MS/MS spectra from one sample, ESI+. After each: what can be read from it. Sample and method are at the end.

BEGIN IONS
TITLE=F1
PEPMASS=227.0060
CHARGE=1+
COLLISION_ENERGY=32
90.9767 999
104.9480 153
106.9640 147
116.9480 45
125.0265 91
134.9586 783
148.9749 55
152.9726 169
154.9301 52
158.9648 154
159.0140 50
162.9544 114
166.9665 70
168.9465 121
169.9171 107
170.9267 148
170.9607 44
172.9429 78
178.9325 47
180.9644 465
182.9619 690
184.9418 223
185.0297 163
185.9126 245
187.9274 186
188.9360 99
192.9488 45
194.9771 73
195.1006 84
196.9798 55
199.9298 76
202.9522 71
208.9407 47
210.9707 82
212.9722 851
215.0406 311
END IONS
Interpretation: Reads as inorganic or metal-containing ion. (p = 0.80) The spectrum may be mixed. RT = 18.5 min

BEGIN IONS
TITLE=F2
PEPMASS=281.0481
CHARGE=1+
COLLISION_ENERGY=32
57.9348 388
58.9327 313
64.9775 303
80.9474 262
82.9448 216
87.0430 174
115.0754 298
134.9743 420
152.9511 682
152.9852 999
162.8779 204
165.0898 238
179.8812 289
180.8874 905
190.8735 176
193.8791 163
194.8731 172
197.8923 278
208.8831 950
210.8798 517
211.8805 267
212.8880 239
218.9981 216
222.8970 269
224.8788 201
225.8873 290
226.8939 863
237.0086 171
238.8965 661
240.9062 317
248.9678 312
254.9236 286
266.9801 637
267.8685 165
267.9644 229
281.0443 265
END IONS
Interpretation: Reads as inorganic or metal-containing ion. (p = 0.80). RT = 18.5 min

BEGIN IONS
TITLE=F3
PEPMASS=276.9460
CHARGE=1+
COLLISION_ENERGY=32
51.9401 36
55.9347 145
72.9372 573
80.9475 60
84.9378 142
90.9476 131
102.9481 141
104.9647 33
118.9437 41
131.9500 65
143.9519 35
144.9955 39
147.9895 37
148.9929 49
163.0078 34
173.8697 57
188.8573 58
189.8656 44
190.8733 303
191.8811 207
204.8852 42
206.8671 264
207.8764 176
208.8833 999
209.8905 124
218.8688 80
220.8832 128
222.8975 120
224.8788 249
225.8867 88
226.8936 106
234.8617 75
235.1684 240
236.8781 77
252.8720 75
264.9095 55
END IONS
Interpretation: Reads as inorganic or metal-containing ion. (p = 0.80). RT = 18.5 min

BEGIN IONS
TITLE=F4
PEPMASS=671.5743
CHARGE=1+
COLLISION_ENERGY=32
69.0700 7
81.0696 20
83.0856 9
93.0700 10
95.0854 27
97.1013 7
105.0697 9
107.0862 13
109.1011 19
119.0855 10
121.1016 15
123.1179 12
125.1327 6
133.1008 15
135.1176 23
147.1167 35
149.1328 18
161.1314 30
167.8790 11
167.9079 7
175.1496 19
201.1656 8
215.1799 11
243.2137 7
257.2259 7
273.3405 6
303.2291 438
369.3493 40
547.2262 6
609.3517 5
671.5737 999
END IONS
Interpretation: Tentatively the lipid CE 18:2 (C45H76O2, [M+Na]+). (p = 0.57). RT = 18.5 min.
Peak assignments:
  81.0696 = C6H9+
  95.0854 = C7H11+
  109.1011 = C8H13+
  135.1176 = C10H15+
  147.1167 = C11H15+
  149.1328 = C11H17+
  303.2291 = C18H32NaO2+
  671.5737 = C45H76NaO2+ precursor

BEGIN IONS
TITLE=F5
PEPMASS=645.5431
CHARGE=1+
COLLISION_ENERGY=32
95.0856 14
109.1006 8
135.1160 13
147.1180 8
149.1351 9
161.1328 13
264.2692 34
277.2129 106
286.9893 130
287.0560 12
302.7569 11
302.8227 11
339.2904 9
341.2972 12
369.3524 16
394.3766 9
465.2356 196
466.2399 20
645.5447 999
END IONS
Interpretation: Tentative composition C39H74NaO5+. This scan alone may not settle the call. RT = 18.5 min

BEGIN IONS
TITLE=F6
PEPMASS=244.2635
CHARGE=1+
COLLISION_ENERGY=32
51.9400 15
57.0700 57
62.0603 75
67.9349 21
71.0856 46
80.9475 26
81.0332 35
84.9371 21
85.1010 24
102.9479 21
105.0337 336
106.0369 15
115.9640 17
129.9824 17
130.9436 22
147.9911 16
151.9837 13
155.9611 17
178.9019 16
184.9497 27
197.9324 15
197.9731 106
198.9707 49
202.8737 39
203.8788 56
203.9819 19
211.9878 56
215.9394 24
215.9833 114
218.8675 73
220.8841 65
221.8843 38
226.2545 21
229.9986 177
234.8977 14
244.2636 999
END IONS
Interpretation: Ion C15H34NO+, likely [M+H]+ of C15H33NO; structure open. The spectrum may be mixed. RT = 18.5 min

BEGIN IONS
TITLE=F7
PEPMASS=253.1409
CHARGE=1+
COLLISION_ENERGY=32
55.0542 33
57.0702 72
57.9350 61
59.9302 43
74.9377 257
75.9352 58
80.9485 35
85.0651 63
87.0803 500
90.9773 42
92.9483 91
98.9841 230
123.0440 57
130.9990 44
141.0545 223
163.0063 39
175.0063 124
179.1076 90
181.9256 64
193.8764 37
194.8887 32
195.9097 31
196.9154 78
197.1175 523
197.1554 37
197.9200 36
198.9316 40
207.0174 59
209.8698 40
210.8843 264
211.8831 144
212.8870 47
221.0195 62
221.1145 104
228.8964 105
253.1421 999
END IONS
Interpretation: Tentative composition C12H22NaO4+. This spectrum alone may not be enough to confirm it. (p = 0.52) The spectrum may be mixed. RT = 18.5 min.
Peak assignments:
  55.0542 = C4H7+ loss of C8H15NaO4
  57.0702 = C4H9+ loss of C8H13NaO4
  85.0651 = C5H9O+ loss of C7H13NaO3
  87.0803 = C5H11O+ loss of C7H11NaO3
  123.0440 = C7H7O2+ loss of C5H15NaO2
  141.0545 = C7H9O3+ loss of C5H13NaO
  179.1076 = C11H15O2+ loss of CH7NaO2
  197.1175 = C11H17O3+ loss of CH5NaO
  221.1145 = C11H18NaO3+ loss of CH4O
  253.1421 = C12H22NaO4+ precursor

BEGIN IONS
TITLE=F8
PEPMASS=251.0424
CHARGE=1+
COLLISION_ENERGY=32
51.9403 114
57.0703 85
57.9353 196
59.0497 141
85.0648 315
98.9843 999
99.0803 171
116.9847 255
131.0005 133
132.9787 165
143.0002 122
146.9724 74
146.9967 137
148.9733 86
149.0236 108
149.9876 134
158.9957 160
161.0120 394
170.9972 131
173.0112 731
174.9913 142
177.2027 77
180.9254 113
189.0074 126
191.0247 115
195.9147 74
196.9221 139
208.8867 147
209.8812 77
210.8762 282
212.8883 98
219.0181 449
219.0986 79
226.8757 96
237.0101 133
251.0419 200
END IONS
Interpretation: Fragments with one fitting formula: 99.0803 C6H11O+, 85.0648 C5H9O+, 59.0497 C3H7O+, 57.0703 C4H9+. The spectrum may be mixed. RT = 18.5 min

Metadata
Acquired on: Thermo Q Exactive HF-X Orbitrap
Run type: pooled QC
This injection: chromatography: Reversed phase; Acquity UPLC HSS T3 C18 (100 x 2.1mm, 1.8um); material: Seminal plasma
Project: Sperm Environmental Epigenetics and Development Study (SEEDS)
